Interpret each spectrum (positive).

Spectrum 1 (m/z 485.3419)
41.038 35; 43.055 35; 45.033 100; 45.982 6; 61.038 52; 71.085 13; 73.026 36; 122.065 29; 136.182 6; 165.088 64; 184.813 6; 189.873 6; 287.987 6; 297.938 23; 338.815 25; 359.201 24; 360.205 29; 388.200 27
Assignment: By mass alone: 71.085 C5H11+, 45.033 C2H5O+, 43.055 C3H7+, 41.038 C3H5+. Eluted at 1767 s. Collision energy 20.

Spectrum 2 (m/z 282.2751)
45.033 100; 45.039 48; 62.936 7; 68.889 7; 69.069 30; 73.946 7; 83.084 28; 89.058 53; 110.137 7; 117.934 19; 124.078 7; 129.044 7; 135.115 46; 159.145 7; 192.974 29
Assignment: Ion formula C18H36NO+; adduct and structure open. This scan alone may not settle the call. (p = 0.97). Eluted at 1768 s. Collision energy 20.
Fragment ions: 45.033: C2H5O+; 69.069: C5H9+; 83.084: C6H11+; 135.115: C10H15+

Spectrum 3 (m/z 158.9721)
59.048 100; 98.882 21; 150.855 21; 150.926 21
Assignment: Likely inorganic or metal-containing ion. This scan alone may not settle the call. (p = 0.77). Eluted at 1765 s. Collision energy 20.

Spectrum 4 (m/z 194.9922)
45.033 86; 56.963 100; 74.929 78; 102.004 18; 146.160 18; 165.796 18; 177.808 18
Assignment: Likely inorganic or metal-containing ion. (p = 0.65). Eluted at 1768 s. Collision energy 20.

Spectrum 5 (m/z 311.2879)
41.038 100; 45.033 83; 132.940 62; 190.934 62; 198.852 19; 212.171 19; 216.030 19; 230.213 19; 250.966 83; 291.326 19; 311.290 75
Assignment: By mass alone: 45.033 C2H5O+, 41.038 C3H5+. Eluted at 1765 s. Collision energy 20.

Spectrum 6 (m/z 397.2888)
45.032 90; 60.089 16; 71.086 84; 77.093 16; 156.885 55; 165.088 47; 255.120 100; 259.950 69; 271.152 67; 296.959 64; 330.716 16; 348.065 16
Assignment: By mass alone: 71.086 C5H11+, 45.032 C2H5O+. Tentative formulas, best first: C23H41O5+ (53% of fragment height). Eluted at 1764 s. Collision energy 20.

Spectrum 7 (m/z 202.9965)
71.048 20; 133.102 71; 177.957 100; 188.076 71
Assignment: Likely inorganic or metal-containing ion. This scan alone may not settle the call. (p = 0.77). Eluted at 1764 s. Collision energy 20.

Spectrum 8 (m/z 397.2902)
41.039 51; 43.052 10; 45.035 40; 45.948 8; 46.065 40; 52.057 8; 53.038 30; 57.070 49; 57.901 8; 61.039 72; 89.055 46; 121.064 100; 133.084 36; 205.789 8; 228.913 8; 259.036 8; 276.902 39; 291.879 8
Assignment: By mass alone: 57.070 C4H9+, 46.065 C2H8N+, 43.052 C3H7+, 41.039 C3H5+. Eluted at 1767 s. Collision energy 20.

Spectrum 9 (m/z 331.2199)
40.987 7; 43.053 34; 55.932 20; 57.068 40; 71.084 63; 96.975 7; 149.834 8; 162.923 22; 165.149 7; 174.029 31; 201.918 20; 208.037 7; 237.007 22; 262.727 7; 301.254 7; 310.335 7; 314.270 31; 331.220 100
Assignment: By mass alone: 71.084 C5H11+, 57.068 C4H9+, 43.053 C3H7+. Tentative formulas, best first: C16H31N2O5+ (40% of fragment height). Eluted at 1767 s. Collision energy 20.

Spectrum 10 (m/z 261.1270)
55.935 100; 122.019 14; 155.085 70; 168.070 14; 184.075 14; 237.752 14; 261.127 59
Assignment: Ion formula probably C10H22NaO6+. This ion alone may not settle the call. Much of the strong signal is not assigned to this ion. Eluted at 1768 s. Collision energy 20.

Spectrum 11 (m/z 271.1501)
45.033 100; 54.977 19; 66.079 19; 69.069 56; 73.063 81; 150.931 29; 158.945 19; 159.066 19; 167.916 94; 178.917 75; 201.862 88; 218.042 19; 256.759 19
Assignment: By mass alone: 69.069 C5H9+, 45.033 C2H5O+. Eluted at 1765 s. Collision energy 20.

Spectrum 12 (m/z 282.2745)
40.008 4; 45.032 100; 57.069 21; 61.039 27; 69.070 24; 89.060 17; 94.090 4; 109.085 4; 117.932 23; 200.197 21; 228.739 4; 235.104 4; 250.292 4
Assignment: Ion formula C18H36NO+; adduct and structure open. This scan alone may not settle the call. (p = 0.96). Eluted at 1766 s. Collision energy 20.
Fragment ions: 45.032: C2H5O+; 57.069: C4H9+; 69.070: C5H9+

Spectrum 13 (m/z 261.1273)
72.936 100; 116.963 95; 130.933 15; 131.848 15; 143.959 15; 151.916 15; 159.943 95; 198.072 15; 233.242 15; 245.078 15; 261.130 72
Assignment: Ion formula probably C10H22NaO6+. This ion alone may not settle the call. Much of the strong signal is not assigned to this ion. Eluted at 1767 s. Collision energy 20.

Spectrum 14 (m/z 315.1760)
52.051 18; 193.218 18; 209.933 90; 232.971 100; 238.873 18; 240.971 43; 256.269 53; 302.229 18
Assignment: Ion formula probably C14H28NaO6+. Much of the strong signal is not assigned to this ion. Eluted at 1766 s. Collision energy 20.

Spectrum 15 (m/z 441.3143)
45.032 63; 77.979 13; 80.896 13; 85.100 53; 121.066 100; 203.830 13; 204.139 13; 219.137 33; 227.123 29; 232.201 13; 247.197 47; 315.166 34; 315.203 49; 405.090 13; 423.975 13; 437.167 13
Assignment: By mass alone: 85.100 C6H13+, 45.032 C2H5O+. Eluted at 1768 s. Collision energy 20.

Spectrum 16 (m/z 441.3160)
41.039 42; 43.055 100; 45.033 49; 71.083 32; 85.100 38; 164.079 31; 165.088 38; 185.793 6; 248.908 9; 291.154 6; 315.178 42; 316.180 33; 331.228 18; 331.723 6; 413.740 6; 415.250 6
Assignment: By mass alone: 85.100 C6H13+, 71.083 C5H11+, 45.033 C2H5O+, 43.055 C3H7+, 41.039 C3H5+. Eluted at 1767 s. Collision energy 20.

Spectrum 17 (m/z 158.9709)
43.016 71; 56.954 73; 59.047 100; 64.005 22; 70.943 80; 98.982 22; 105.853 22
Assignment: Likely inorganic or metal-containing ion. This scan alone may not settle the call. (p = 0.78). Eluted at 1767 s. Collision energy 20.

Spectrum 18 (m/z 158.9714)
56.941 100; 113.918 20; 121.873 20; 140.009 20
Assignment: Likely inorganic or metal-containing ion. (p = 0.65). Eluted at 1764 s. Collision energy 20.

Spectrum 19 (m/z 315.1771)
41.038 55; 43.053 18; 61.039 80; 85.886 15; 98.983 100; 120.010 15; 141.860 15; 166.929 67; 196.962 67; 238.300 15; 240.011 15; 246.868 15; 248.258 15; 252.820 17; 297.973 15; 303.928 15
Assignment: By mass alone: 43.053 C3H7+, 41.038 C3H5+. Eluted at 1766 s. Collision energy 20.

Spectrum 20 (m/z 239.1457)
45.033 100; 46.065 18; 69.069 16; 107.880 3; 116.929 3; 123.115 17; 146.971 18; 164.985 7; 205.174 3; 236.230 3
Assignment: [M+H]+ of C10H22O6, probably pentaethylene glycol, OCCOCCOCCOCCOCCO. This scan alone may not settle the call. (p = 0.72). Eluted at 1767 s. Collision energy 20.
Fragment ions: 45.033: C2H5O+; 69.069: C5H9+; 123.115: C9H15+
Chance of each structure for C10H22O6 [M+H]+: pentaethylene glycol, OCCOCCOCCOCCOCCO, p=0.72; other, p=0.28

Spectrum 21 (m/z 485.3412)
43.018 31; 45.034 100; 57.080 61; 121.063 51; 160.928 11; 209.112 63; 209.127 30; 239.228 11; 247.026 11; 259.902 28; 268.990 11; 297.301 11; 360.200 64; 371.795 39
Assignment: By mass alone: 45.034 C2H5O+, 43.018 C2H3O+. Eluted at 1766 s. Collision energy 20.

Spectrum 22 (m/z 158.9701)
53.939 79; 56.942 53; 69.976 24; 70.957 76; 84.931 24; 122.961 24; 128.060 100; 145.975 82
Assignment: Likely inorganic or metal-containing ion. (p = 0.65) The spectrum may be mixed. Eluted at 1768 s. Collision energy 20.

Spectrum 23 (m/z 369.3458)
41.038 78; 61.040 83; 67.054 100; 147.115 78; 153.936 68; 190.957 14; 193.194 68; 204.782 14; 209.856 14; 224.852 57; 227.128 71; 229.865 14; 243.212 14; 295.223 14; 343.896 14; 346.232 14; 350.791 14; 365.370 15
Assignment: By mass alone: 41.038 C3H5+. Tentative formulas, best first: C22H45N2O2+ (41% of fragment height). Eluted at 1765 s. Collision energy 20.

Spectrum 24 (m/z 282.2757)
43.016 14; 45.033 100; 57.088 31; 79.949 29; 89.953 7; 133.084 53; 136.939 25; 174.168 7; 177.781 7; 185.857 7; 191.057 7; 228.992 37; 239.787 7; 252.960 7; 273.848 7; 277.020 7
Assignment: By mass alone: 45.033 C2H5O+, 43.016 C2H3O+. Eluted at 1767 s. Collision energy 20.

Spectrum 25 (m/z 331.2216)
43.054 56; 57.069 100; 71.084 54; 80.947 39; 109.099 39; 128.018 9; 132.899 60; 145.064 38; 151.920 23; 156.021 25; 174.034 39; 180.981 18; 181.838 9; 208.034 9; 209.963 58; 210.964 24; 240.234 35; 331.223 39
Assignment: By mass alone: 71.084 C5H11+, 57.069 C4H9+, 43.054 C3H7+. Eluted at 1765 s. Collision energy 20.

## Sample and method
Sample origin: Homo sapiens
Mass spectrometer: Bruker TIMS tof MS
Sample metadata: material: urine; extract: FASP filtrate; factor: Metabolite peak Area; sample source: Urine; chromatography: Reversed phase; Bruker Intensity Solo 1.8 C18-2 (2.1 × 100 mm 1.8 μm 90 Å)
Project: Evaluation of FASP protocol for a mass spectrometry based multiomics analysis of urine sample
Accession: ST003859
